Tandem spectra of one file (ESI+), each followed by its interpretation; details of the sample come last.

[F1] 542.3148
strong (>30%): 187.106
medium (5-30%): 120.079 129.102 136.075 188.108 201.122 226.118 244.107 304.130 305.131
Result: Fragments with one fitting formula: 129.102 C6H13N2O+. tR 3.8 min.

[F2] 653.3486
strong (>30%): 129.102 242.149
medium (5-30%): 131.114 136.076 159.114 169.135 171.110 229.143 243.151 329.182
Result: Fragments with one fitting formula: 136.076 C8H10NO+. Possible markers: 136.076 (tyrosine immonium). tR 3.6 min.

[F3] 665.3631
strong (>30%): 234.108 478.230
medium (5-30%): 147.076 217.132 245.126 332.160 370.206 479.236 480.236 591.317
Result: Fragments with one fitting formula: 147.076 C5H11N2O3+. tR 4.0 min.

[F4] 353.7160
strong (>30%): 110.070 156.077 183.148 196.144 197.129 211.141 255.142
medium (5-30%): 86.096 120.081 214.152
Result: Fragments with one fitting formula: 120.081 C8H10N+, 86.096 C5H12N+. Possible markers: 120.081 (phenylalanine immonium), 86.096 (leucine or isoleucine immonium). tR 3.3 min.

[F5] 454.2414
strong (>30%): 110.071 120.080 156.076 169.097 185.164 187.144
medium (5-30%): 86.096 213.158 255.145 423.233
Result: Fragments with one fitting formula: 156.076 C6H10N3O2+, 120.080 C8H10N+, 110.071 C5H8N3+, 86.096 C5H12N+. Possible markers: 120.080 (phenylalanine immonium), 110.071 (histidine immonium), 86.096 (leucine or isoleucine immonium). tR 3.4 min.

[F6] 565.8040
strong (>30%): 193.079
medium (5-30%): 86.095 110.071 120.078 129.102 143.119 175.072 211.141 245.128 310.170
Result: Fragments with one fitting formula: 110.071 C5H8N3+. Possible markers: 110.071 (histidine immonium). tR 3.8 min.

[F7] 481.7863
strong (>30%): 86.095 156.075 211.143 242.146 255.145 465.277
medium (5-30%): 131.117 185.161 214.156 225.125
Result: Unknown. tR 3.8 min.

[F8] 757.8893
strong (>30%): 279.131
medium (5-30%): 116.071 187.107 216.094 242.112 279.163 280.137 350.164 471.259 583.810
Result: Fragments with one fitting formula: 116.071 C5H10NO2+. tR 3.7 min.

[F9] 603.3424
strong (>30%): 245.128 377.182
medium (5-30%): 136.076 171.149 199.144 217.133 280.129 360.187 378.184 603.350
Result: Fragments with one fitting formula: 136.076 C8H10NO+. tR 3.8 min.

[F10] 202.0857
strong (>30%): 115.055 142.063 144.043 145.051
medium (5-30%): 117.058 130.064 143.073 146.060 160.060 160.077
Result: The ion is C12H12NO2+. This ion alone may not settle the call. tR 3.3 min.

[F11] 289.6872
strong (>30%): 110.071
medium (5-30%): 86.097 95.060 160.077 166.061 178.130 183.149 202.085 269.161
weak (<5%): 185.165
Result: Fragments with one fitting formula: 86.097 C5H12N+. tR 3.5 min.

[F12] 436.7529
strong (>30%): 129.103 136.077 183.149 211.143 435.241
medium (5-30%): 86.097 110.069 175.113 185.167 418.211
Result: Fragments with one fitting formula: 86.097 C5H12N+. Possible markers: 86.097 (leucine or isoleucine immonium). tR 3.1 min.

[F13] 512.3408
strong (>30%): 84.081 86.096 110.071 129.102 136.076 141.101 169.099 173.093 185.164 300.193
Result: Fragments with one fitting formula: 136.076 C8H10NO+, 86.096 C5H12N+, 84.081 C5H10N+. Possible markers: 136.076 (tyrosine immonium), 86.096 (leucine or isoleucine immonium), 84.081 (lysine or pipecolate immonium). tR 3.6 min.

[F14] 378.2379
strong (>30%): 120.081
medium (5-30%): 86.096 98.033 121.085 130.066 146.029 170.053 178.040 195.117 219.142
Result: Main product ions: 130.066 C9H8N+, 120.081 C8H10N+, 86.096 C5H12N+. C20H32N3O4+; most likely C20H31N3O4 as [M+H]+. No structure assigned. (p = 0.79). tR 3.9 min.
Chance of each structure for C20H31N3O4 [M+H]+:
  Phe-Val-Ile, CCC(C)C(NC(=O)C(NC(=O)C(N)Cc1ccccc1)C(C)C)C(=O)O (0.13)
  Phe-Ile-Val, CCC(C)C(NC(=O)C(N)Cc1ccccc1)C(=O)NC(C(=O)O)C(C)C (0.08)
  Phe-Leu-Val, CC(C)CC(NC(=O)C(N)Cc1ccccc1)C(=O)NC(C(=O)O)C(C)C (0.05)
  none of these (0.74)

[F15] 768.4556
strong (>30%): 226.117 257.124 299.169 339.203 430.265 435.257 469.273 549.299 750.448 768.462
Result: Not annotated. tR 3.8 min.

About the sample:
Sample origin: Mus musculus
Acquired on: maXis
Preparation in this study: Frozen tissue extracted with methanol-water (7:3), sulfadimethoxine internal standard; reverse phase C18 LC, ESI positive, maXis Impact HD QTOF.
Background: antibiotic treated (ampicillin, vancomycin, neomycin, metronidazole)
Material: stomach
Method: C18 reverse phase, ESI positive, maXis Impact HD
Extract: methanol-water (7:3)
Health: healthy
Treatment: gavage of Glycocholic acid
Data set: Antibiotic Mice All Tissue
Tags: Antibiotics, Bile Acids, Mice tissue
Accession: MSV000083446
